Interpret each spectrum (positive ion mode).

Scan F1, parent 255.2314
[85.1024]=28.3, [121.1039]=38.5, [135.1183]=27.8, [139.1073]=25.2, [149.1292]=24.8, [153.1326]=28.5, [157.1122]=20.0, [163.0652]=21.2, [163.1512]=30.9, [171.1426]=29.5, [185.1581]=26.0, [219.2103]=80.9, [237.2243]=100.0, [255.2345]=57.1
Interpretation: The ion is C16H31O2+. Some main peaks are unassigned, so the spectrum may be mixed. RT 5.9 min.

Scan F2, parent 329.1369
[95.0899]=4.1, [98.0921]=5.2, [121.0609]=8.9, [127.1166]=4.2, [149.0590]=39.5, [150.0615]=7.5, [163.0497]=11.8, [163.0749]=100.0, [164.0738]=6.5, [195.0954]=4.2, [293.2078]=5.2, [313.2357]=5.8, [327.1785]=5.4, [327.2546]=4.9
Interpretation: Ion formula probably C19H21O5+. (p = 0.59). RT 5.7 min.
Annotated peaks: 163.0749 C10H11O2+; 149.0590 C9H9O2+

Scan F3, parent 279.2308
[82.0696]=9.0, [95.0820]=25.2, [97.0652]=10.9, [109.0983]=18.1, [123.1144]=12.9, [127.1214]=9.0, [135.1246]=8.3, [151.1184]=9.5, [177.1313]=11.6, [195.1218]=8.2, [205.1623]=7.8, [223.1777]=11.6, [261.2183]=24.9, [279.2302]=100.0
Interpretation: Ion formula probably C18H31O2+. RT 5.9 min.

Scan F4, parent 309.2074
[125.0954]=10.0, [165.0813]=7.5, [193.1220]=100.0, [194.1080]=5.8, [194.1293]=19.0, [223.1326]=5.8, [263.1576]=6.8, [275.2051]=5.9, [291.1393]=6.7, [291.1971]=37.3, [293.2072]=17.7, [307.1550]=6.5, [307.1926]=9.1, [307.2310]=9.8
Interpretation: Ion formula probably C18H29O4+. (p = 0.59). RT 5.8 min.
Annotated peaks: 291.1971 C18H27O3+ loss of H2O; 223.1326 C13H19O3+ loss of C5H10O; 193.1220 C12H17O2+; 125.0954 C8H13O+

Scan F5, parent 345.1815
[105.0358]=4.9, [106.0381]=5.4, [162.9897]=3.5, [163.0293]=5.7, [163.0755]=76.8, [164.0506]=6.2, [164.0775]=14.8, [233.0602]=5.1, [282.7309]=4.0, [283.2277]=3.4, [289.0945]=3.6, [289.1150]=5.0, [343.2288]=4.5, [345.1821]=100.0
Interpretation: Ion formula probably C19H25N2O4+. This scan alone may not settle the call. (p = 0.80). RT 5.8 min.
Annotated peaks: 345.1821 precursor; 163.0755 C10H11O2+

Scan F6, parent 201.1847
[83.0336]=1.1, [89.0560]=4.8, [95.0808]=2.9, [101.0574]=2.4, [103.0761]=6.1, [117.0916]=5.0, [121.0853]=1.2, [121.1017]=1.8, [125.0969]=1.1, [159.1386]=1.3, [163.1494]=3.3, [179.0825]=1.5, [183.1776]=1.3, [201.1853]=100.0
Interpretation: Likely formula C12H24O2 ([M+H]+, ion C12H25O2+). RT 6.2 min.

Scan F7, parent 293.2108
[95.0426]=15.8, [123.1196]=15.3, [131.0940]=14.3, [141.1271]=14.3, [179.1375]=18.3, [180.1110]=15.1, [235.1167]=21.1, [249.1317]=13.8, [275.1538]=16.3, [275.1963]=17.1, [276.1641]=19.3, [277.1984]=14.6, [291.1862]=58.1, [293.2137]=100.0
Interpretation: Ion formula probably C18H29O3+. This scan alone may not settle the call. Some main peaks are unassigned, so the spectrum may be mixed. RT 5.8 min.

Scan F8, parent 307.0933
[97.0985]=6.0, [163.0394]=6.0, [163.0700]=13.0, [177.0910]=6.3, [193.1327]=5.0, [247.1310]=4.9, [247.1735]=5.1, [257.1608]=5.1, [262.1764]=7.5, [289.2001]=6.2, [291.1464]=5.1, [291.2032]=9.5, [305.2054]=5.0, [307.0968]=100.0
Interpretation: Ion formula probably C17H16NaO4+. This scan alone may not settle the call. RT 5.8 min.

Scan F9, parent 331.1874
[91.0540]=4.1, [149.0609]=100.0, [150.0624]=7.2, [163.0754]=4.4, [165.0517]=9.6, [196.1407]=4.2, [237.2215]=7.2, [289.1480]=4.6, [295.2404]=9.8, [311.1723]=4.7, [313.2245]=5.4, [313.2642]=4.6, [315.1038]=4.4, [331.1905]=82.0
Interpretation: [M+Na]+ of C18H28O4; best candidate, uncertain: 2-(2-heptoxyethoxy)ethyl benzoate, CCCCCCCOCCOCCOC(=O)c1ccccc1. This scan alone may not settle the call. (p = 0.53). RT 5.8 min.
Annotated peaks: 331.1905 precursor; 165.0517 C7H10NaO3+; 163.0754 C10H11O2+; 149.0609 C9H9O2+; 91.0540 C7H7+
Candidates for C18H28O4 [M+Na]+, with the chance of each: 0.53 2-(2-heptoxyethoxy)ethyl benzoate, CCCCCCCOCCOCCOC(=O)c1ccccc1; 0.47 other

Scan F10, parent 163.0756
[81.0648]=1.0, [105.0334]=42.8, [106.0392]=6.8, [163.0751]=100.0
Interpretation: Ion formula probably C10H11O2+. (p = 0.67). RT 6.0 min.
Annotated peaks: 163.0751 precursor; 105.0334 C7H5O+ loss of C3H6O
Candidates for C10H10O2 [M+H]+, with the chance of each: 0.30 Benzoylacetone, CC(=O)CC(=O)c1ccccc1; 0.10 Allyl benzoate, C=CCOC(=O)c1ccccc1; 0.10 1-(7-methoxycyclohepta-1,3,4,6-tetraen-1-yl)ethanone, COC1=CC=C=CC=C1C(C)=O; 0.50 other

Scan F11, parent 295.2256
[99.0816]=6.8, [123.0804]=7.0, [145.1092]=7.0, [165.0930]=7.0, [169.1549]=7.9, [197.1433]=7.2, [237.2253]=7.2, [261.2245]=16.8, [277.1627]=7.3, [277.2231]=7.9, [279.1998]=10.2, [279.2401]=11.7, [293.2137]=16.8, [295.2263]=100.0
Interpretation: Ion formula probably C18H31O3+. RT 5.7 min.

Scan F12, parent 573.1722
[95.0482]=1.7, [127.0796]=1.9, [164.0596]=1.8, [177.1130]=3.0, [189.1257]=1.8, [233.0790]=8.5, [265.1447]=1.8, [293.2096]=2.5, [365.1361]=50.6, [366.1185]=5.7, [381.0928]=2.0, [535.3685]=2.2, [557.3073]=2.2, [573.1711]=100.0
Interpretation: Likely formula C30H30O10 ([M+Na]+, ion C30H30NaO10+). This scan alone may not settle the call. (p = 0.71). RT 6.1 min.
Annotated peaks: 573.1711 precursor; 381.0928 C19H18NaO7+; 177.1130 C8H17O4+
Candidates for C30H30O10 [M+Na]+, with the chance of each: 0.13 O=C(OCCOCCOC(=O)c1ccccc1C(=O)OCCOCCOC(=O)c1ccccc1)c1ccccc1 (in silico); 0.87 other

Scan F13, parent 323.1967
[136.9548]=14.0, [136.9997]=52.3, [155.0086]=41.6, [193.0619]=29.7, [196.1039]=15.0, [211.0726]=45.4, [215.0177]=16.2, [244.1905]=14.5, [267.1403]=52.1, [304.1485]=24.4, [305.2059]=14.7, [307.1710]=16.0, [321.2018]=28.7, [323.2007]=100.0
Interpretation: Ion formula probably C15H32O5P+. This scan alone may not settle the call. RT 5.8 min.

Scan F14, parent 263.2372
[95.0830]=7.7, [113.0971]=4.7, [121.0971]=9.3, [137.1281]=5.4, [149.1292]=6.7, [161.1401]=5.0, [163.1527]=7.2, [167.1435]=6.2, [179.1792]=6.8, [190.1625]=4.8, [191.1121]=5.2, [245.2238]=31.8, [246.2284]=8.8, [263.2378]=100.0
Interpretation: Ion formula probably C18H31O+. RT 6.2 min.

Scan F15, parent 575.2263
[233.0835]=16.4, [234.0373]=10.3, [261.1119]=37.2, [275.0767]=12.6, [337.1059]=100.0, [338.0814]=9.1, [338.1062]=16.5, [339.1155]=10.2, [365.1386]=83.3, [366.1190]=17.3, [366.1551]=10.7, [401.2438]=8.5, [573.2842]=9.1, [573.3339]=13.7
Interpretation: Likely formula C31H36O9 ([M+Na]+, ion C31H36NaO9+). This scan alone may not settle the call. (p = 0.71). RT 5.9 min.
Annotated peaks: 233.0835 C13H13O4+

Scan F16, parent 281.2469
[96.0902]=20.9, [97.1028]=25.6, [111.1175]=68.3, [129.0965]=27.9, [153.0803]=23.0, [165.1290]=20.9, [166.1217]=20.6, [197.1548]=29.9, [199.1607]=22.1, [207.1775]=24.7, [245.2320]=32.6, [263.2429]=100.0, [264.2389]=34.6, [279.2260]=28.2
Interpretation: The ion is C18H33O2+. Some main peaks are unassigned, so the spectrum may be mixed. RT 6.0 min.

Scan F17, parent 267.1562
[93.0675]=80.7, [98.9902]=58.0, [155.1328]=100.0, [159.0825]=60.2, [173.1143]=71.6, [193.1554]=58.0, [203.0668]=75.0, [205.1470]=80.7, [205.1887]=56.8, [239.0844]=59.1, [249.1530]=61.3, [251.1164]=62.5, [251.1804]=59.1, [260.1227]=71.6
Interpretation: Ion formula probably C15H23O4+. This scan alone may not settle the call. RT 5.7 min.

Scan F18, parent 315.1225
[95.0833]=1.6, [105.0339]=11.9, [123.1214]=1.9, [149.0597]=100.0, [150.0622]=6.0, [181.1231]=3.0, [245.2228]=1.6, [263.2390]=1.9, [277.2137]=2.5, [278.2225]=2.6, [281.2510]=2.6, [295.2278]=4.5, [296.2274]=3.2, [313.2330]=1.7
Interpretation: [M+H]+ of C18H18O5, probably Diethylene glycol dibenzoate, O=C(OCCOCCOC(=O)c1ccccc1)c1ccccc1. This scan alone may not settle the call. (p = 0.87). RT 6.0 min.
Annotated peaks: 149.0597 C9H9O2+; 105.0339 C7H5O+ benzoyl
Candidates for C18H18O5 [M+H]+, with the chance of each: 0.87 Diethylene glycol dibenzoate, O=C(OCCOCCOC(=O)c1ccccc1)c1ccccc1; 0.13 other

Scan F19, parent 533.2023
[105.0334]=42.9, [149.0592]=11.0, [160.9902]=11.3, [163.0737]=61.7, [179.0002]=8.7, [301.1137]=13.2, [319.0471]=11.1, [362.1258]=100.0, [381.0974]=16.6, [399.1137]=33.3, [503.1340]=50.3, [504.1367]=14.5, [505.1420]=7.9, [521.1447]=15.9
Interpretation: [M+H]+ of C26H25FN8O4; best candidate, uncertain: C#CCN(Cc1cc2c(=O)[nH]c(C)nc2cc1C)c1ccc(C(=O)NC(CCc2nn[nH]n2)C(=O)O)c(F)c1. This scan alone may not settle the call. (p = 0.69). RT 6.1 min.
Candidates for C26H25FN8O4 [M+H]+, with the chance of each: 0.69 C#CCN(Cc1cc2c(=O)[nH]c(C)nc2cc1C)c1ccc(C(=O)NC(CCc2nn[nH]n2)C(=O)O)c(F)c1; 0.31 other

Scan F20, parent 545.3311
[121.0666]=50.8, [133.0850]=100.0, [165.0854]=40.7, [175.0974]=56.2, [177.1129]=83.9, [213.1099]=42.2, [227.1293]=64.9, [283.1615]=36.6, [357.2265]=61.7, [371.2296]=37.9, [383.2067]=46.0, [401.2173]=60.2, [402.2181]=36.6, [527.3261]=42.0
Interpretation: Neutral losses: H2O to 527.3261. No formula scored well. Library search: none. RT 6.2 min.

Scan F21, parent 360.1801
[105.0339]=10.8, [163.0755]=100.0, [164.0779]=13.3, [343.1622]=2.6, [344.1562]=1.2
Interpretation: [M+NH4]+ of C20H22O5; best candidate, uncertain: Di(propylene glycol) dibenzoate, CC(COCC(C)OC(=O)c1ccccc1)OC(=O)c1ccccc1. Class: Benzene and substituted derivatives. (p = 0.63). RT 6.1 min.
Annotated peaks: 163.0755 C10H11O2+; 105.0339 C7H5O+
Candidates for C20H22O5 [M+NH4]+, with the chance of each: 0.63 Di(propylene glycol) dibenzoate, CC(COCC(C)OC(=O)c1ccccc1)OC(=O)c1ccccc1; 0.14 2-(2-benzoyloxypropoxy)propyl benzoate, CC(COC(=O)c1ccccc1)OCC(C)OC(=O)c1ccccc1; 0.06 2-(1-benzoyloxypropan-2-yloxy)propyl benzoate, CC(COC(=O)c1ccccc1)OC(C)COC(=O)c1ccccc1; 0.04 3-(3-benzoyloxypropoxy)propyl benzoate, O=C(OCCCOCCCOC(=O)c1ccccc1)c1ccccc1; 0.13 other

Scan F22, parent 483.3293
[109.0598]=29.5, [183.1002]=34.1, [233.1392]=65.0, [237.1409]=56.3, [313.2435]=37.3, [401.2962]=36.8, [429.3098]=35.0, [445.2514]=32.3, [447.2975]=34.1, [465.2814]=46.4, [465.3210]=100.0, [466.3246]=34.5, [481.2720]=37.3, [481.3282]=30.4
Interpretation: Neutral losses: H2O to 465.3210. No formula scored well. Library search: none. RT 5.8 min.

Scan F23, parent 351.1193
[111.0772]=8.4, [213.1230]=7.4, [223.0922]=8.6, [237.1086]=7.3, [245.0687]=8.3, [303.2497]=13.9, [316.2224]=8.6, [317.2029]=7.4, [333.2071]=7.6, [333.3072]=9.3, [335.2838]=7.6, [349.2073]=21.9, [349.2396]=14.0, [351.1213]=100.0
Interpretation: Ion formula probably C19H20NaO5+. This ion alone may not settle the call. RT 5.8 min.

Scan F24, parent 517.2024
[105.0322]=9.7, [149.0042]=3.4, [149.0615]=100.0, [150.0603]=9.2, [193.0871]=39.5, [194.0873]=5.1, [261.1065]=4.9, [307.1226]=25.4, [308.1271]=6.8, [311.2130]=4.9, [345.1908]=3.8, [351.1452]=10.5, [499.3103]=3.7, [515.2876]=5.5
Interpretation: Ion formula probably C27H33O10+. Class: Benzene and substituted derivatives. This scan alone may not settle the call. (p = 0.84). RT 5.8 min.
Annotated peaks: 351.1452 C18H23O7+; 193.0871 C11H13O3+; 149.0615 C9H9O2+; 105.0322 C7H5O+
Candidates for C27H32O10 [M+H]+, with the chance of each: 0.11 O=C(CCCC(=O)OCCOCCOC(=O)c1ccccc1)OCCOCCOC(=O)c1ccccc1 (in silico); 0.89 other

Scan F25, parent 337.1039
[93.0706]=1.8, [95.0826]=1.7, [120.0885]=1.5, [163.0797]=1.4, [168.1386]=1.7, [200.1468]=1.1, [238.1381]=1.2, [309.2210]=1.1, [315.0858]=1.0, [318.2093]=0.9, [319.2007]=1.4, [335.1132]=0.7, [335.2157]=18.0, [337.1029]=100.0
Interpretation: Ion formula probably C18H18NaO5+. This ion alone may not settle the call. RT 6.1 min.

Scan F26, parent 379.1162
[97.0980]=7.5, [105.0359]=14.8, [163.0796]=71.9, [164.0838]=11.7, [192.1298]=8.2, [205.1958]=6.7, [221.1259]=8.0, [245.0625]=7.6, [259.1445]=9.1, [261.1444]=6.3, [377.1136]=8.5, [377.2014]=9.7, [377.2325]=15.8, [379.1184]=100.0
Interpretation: Ion formula probably C20H20NaO6+. This scan alone may not settle the call. RT 6.0 min.

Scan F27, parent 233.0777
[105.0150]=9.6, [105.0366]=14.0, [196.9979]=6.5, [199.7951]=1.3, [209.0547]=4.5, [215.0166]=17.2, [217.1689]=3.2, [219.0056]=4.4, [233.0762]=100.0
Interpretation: The ion is C11H14NaO4+. This ion alone may not settle the call. RT 6.2 min.

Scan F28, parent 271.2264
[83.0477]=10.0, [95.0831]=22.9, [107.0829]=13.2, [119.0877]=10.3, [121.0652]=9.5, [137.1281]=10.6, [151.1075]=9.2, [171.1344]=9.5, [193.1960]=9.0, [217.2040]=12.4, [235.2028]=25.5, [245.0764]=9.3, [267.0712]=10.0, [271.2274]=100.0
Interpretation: Ion formula probably C16H31O3+. This scan alone may not settle the call. RT 5.8 min.

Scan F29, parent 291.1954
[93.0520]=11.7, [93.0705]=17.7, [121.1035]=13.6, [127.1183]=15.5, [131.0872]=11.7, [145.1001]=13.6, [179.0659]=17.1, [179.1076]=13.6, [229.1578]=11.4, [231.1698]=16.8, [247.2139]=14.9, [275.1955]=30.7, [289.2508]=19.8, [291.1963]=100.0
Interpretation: Ion formula probably C18H27O3+. This scan alone may not settle the call. RT 5.8 min.

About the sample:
Species: Homo sapiens
MS platform: maXis
Study design: Skin swabs from human donor bodies decomposing outdoors at three facilities across seasons were profiled by untargeted LC-MS/MS. The study links metabolite changes during decomposition with microbial communities and aims to support postmortem interval prediction.
This injection: extract: 80% methanol; treatment: decomposition of donor body outdoors; method: reverse phase C18, positive ESI, maXis II; clinical group: deceased; material: skin swab
Data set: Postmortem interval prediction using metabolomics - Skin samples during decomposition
